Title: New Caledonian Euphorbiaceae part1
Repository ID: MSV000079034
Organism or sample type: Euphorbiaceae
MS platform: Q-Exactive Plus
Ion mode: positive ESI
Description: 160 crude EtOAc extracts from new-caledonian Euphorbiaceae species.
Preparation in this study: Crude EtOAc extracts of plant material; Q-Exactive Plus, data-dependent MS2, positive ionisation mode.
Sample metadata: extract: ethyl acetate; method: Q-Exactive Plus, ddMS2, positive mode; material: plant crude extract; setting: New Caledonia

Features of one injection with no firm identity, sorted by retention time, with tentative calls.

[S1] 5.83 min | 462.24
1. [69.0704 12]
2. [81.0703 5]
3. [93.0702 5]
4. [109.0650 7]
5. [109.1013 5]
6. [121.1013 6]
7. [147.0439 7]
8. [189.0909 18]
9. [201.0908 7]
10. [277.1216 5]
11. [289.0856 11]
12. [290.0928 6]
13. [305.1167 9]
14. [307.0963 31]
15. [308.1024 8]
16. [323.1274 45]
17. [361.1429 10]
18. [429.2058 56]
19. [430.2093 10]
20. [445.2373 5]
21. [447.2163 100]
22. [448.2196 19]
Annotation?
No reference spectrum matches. No confident formula. Small ions: 109.1013 C8H13+, 109.0650 C7H9O+, 81.0703 C6H9+, 69.0704 C5H9+.

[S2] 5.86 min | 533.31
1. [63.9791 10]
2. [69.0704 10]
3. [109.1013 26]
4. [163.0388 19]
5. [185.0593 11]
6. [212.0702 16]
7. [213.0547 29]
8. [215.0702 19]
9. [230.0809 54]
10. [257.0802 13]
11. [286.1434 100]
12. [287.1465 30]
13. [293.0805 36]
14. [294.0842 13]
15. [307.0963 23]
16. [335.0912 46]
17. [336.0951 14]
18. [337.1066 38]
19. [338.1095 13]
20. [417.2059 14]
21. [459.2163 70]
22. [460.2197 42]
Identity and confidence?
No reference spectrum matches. No confident formula. Small ions: 109.1013 C8H13+, 69.0704 C5H9+.

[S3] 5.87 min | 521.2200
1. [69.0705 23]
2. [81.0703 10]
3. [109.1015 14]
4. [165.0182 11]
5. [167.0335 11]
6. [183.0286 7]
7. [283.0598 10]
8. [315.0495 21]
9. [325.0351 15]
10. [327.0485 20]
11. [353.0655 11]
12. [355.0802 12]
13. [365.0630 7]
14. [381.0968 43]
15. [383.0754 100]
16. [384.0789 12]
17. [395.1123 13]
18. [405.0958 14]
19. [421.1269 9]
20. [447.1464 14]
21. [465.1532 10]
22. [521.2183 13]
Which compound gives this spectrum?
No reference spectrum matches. No confident formula. Small ions: 109.1015 C8H13+, 81.0703 C6H9+, 69.0705 C5H9+.

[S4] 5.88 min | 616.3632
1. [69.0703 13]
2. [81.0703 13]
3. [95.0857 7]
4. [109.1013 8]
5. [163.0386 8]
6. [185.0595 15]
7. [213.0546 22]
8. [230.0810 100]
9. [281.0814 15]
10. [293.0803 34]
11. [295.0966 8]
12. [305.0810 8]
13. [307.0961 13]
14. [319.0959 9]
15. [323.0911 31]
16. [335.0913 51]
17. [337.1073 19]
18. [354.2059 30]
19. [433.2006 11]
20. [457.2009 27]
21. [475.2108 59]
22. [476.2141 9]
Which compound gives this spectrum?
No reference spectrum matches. No confident formula. Small ions: 109.1013 C8H13+, 95.0857 C7H11+, 81.0703 C6H9+, 69.0703 C5H9+.

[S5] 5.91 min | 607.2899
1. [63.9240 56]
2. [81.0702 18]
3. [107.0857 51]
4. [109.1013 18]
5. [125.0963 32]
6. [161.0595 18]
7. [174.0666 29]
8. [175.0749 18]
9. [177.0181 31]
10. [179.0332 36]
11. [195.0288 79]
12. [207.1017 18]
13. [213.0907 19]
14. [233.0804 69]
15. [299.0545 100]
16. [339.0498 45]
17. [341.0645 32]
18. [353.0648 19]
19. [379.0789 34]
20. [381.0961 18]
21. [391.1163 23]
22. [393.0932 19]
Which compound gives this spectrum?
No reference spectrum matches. No confident formula. Small ions: 125.0963 C8H13O+, 109.1013 C8H13+, 107.0857 C8H11+, 81.0702 C6H9+.

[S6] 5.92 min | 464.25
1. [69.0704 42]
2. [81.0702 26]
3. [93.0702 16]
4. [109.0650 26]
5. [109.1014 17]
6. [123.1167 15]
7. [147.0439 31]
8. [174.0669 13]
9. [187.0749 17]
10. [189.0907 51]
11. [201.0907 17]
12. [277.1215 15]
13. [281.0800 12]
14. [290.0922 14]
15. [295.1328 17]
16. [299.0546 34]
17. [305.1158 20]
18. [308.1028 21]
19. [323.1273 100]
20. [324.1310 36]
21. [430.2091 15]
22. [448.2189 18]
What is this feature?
Ion formula probably C29H35O5+. What was isolated is the M+1 isotope of that ion.

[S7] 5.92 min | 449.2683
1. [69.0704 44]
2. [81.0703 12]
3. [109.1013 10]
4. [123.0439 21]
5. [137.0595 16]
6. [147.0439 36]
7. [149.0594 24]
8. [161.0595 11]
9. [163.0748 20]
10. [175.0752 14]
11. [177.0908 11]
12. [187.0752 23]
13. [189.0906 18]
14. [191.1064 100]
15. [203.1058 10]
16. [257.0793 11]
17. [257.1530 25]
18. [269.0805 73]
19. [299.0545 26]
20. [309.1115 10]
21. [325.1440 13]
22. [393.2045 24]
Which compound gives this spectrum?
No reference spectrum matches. No confident formula. Small ions: 123.0439 C7H7O2+, 109.1013 C8H13+, 81.0703 C6H9+, 69.0704 C5H9+.

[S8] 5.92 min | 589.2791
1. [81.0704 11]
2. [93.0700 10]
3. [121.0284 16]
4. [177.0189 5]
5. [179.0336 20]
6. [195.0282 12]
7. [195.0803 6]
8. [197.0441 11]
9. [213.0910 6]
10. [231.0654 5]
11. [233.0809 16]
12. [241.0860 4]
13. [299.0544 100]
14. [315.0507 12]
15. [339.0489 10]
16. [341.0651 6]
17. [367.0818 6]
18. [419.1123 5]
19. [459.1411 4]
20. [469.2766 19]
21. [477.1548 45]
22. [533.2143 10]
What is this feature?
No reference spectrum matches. No confident formula. Small ions: 93.0700 C7H9+, 81.0704 C6H9+.
